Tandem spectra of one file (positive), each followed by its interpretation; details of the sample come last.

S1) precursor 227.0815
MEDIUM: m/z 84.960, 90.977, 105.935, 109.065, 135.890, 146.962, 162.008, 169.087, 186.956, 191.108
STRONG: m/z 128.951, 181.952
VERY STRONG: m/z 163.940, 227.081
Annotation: Tentative composition C13H11N2O2+. A better scan would help confirm this. Much of the strong signal is not assigned to this ion. RT 1.8 min.

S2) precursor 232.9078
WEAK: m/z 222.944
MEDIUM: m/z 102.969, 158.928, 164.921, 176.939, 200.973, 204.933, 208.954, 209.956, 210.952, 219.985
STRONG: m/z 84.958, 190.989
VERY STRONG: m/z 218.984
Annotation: Likely inorganic or metal-containing ion. Confidence 0.65. RT 0.3 min.

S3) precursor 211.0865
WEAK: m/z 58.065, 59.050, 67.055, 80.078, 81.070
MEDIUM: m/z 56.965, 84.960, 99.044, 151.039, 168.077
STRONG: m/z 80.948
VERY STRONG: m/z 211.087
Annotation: Fragments with one fitting formula: 81.070 C6H9+, 67.055 C5H7+, 59.050 C3H7O+, 58.065 C3H8N+. RT 1.6 min.

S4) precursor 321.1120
WEAK: m/z 263.071, 321.113 [C20H17O4+ (precursor)]
MEDIUM: m/z 215.086 [C17H11+], 243.080 [C18H11O+ (loss of C2H6O3)], 246.068, 258.068, 261.092 [C18H13O2+ (loss of C2H4O2)], 271.074 [C19H11O2+ (loss of CH6O2)], 274.063, 290.088
STRONG: m/z 278.093 [C18H14O3+•], 293.117 [C19H17O3+ (loss of CO)]
VERY STRONG: m/z 289.086 [C19H13O3+ (loss of CH4O)]
Annotation: Likely formula C20H16O4 ([M+H]+, ion C20H17O4+). Confidence 0.75. RT 3.5 min.

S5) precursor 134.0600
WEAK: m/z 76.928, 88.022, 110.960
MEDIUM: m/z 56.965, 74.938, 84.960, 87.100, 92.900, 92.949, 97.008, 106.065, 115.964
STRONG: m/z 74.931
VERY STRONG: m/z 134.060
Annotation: Tentative composition C8H8NO+. RT 1.7 min.

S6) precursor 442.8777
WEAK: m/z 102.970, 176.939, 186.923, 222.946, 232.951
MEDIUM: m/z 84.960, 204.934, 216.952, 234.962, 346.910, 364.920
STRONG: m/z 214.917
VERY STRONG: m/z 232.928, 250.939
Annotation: Likely inorganic or metal-containing ion. Confidence 0.80. RT 0.4 min.

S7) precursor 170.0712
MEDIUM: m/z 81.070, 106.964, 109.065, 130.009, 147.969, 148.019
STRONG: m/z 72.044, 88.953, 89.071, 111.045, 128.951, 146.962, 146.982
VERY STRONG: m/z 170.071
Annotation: Fragments with one fitting formula: 109.065 C7H9O+. RT 1.6 min.

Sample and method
Source given for the study: environmental samples
Mass spectrometer: Q Exactive
Preparation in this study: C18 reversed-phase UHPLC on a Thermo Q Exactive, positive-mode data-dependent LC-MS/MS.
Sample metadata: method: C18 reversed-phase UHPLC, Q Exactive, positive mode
Study: EMP 500 Metabolomics
